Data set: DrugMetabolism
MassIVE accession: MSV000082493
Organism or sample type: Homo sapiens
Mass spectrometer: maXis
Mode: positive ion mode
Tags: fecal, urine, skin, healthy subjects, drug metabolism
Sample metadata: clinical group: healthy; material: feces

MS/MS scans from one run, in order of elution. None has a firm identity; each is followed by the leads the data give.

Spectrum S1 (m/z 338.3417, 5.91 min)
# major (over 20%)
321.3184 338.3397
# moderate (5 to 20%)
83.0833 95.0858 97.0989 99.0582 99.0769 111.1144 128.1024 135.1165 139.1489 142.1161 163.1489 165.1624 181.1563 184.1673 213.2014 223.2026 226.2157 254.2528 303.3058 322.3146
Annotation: Neutral losses: H2O + NH3 to 303.3058. Main product ions: 303.3058 C22H39+, 226.2157 C14H28NO+, 223.2026 C15H27O+. Tentative composition C22H44NO+.

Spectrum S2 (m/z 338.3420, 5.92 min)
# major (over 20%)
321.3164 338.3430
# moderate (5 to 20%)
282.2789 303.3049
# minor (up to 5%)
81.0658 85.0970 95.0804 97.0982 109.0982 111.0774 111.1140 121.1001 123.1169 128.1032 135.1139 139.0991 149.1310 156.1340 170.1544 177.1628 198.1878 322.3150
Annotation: Neutral losses: NH3 to 321.3164, H2O + NH3 to 303.3049, C4H8 to 282.2789. Main product ions: 321.3164 C22H41O+, 303.3049 C22H39+, 282.2789 C18H36NO+. A weak lead: FA 22:1 amide, C22H43NO, [M+H]+.

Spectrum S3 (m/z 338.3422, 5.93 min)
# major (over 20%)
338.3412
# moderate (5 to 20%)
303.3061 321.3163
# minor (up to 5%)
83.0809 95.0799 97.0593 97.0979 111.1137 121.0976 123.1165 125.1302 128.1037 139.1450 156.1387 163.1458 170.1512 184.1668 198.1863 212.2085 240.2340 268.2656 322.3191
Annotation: Neutral losses: NH3 to 321.3163, H2O + NH3 to 303.3061. Likely the lipid FA 22:1 amide (C22H43NO, [M+H]+). Estimated probability 0.88.

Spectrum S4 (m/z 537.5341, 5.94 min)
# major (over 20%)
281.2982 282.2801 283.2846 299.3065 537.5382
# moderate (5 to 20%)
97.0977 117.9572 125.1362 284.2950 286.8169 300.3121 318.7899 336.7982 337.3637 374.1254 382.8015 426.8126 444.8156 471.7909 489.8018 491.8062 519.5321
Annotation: [M+H]+ of C34H68N2O2; a weak lead is N-[2-(hexadecanoylamino)ethyl]hexadecanamide, CCCCCCCCCCCCCCCC(=O)NCCNC(=O)CCCCCCCCCCCCCCC or something close to it. Class: Fatty Acyls. A better scan would help confirm this. Estimated probability 0.62.
Ranked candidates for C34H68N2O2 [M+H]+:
N-[2-(hexadecanoylamino)ethyl]hexadecanamide, CCCCCCCCCCCCCCCC(=O)NCCNC(=O)CCCCCCCCCCCCCCC 0.62
other 0.38

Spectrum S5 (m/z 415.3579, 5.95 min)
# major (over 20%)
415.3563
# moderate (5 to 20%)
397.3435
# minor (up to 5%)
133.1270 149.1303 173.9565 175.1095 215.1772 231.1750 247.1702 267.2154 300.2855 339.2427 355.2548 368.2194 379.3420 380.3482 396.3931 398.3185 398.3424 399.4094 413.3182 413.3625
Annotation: Neutral losses: H2O to 397.3435. Tentative composition C28H47O2+.

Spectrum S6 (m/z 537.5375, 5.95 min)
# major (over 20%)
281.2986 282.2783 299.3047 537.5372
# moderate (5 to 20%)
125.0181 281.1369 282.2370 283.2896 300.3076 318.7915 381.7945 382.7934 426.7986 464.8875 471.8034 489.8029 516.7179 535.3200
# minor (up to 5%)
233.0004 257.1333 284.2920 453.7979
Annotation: [M+H]+ of C34H68N2O2; a weak lead is N-[2-(hexadecanoylamino)ethyl]hexadecanamide, CCCCCCCCCCCCCCCC(=O)NCCNC(=O)CCCCCCCCCCCCCCC or something close to it. Class: Fatty Acyls. A better scan would help confirm this. Estimated probability 0.63.
Ranked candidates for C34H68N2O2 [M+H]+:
N-[2-(hexadecanoylamino)ethyl]hexadecanamide, CCCCCCCCCCCCCCCC(=O)NCCNC(=O)CCCCCCCCCCCCCCC 0.63
other 0.37

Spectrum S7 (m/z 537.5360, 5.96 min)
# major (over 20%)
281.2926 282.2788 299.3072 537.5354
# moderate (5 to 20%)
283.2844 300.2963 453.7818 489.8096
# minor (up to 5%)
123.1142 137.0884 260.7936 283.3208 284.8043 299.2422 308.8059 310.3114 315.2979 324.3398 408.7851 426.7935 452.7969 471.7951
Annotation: Fragment formulas: 299.3072 C18H39N2O+, 282.2788 C18H36NO+. [M+H]+ of C34H68N2O2; a weak lead is N-[2-(hexadecanoylamino)ethyl]hexadecanamide, CCCCCCCCCCCCCCCC(=O)NCCNC(=O)CCCCCCCCCCCCCCC or something close to it. Estimated probability 0.68.
Ranked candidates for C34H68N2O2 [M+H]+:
N-[2-(hexadecanoylamino)ethyl]hexadecanamide, CCCCCCCCCCCCCCCC(=O)NCCNC(=O)CCCCCCCCCCCCCCC 0.68
other 0.32

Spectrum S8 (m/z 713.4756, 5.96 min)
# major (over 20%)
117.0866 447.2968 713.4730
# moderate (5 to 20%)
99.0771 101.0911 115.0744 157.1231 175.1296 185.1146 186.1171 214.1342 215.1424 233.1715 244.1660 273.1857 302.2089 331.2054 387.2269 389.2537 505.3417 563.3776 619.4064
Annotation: By mass alone: 157.1231 C9H17O2+. Formula: undetermined. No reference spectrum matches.

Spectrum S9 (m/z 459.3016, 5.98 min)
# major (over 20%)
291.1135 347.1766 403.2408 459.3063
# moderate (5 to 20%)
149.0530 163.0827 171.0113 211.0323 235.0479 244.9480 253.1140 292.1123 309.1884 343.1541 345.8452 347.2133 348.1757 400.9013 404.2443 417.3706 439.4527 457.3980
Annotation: Neutral losses: C4H8 to 403.2408. Tentative composition C28H44O3P+. Class: Benzene and substituted derivatives. A better scan would help confirm this. Estimated probability 0.76.
Ranked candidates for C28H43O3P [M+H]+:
bis(2,4-ditert-butylphenyl) hydrogen phosphite, CC(C)(C)c1ccc(OP(O)Oc2ccc(C(C)(C)C)cc2C(C)(C)C)c(C(C)(C)C)c1 0.32
other 0.68

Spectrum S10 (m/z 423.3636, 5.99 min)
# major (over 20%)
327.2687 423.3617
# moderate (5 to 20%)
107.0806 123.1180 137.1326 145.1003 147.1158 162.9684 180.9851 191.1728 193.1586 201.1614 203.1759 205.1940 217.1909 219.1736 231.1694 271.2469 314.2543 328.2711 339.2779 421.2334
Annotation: Tentative composition C30H47O+. A better scan would help confirm this.

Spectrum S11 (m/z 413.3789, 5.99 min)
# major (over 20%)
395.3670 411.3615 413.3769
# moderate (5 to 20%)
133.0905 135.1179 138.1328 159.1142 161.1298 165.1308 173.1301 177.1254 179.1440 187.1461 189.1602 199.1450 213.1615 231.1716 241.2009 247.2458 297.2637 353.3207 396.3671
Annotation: Neutral losses: H2O to 395.3670. Tentative composition C29H49O+. Estimated probability 0.67.

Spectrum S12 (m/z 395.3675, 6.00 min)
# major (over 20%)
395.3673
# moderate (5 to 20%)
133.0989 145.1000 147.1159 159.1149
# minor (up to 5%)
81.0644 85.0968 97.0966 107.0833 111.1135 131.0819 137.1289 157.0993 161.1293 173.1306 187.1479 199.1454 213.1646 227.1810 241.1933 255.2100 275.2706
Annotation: Assigned ions: 159.1149 C12H15+, 145.1000 C11H13+, 133.0989 C10H13+. Tentative composition C29H47+. Class: Steroids and steroid derivatives. Estimated probability 0.88.
Ranked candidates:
Ikshusterol, CCC(CCC(C)C1CCC2C3C(O)C=C4CC(O)CCC4(C)C3CCC12C)C(C)C as [M+H-2H2O]+ 0.19
Stigmast-4-ene-3,6-diol, CCC(CCC(C)C1CCC2C3CC(O)C4=CC(O)CCC4(C)C3CCC12C)C(C)C as [M+H-2H2O]+ 0.04
CCC(CCC(C)C1CCC2C3C=CC4=CC=CCC4(C)C3CCC12C)C(C)C as [M+H]+ 0.04
other 0.73

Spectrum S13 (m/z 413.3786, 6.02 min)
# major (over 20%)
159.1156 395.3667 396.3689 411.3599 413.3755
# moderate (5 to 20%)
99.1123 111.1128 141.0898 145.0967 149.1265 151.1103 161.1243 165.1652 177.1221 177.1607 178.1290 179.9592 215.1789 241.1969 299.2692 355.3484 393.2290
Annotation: Neutral losses: H2O to 395.3667. Main product ions: 395.3667 C29H47+, 215.1789 C16H23+, 159.1156 C12H15+, 151.1103 C10H15O+. Tentative composition C29H49O+.

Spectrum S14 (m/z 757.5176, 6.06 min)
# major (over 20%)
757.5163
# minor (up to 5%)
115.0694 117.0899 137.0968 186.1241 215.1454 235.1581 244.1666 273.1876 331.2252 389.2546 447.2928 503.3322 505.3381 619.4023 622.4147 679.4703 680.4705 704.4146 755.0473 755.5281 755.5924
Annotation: Neutral losses: C6H6 to 679.4703. By mass alone: 137.0968 C9H13O+. Formula: undetermined. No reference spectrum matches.

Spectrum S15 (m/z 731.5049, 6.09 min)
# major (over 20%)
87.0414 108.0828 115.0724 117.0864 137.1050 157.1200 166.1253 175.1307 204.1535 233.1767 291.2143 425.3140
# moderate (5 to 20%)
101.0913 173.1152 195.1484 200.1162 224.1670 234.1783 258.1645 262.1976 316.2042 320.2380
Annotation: Tentative composition C41H73NaO7P+. This ion alone may not settle the call. Some main peaks are unassigned, so the spectrum may be mixed.
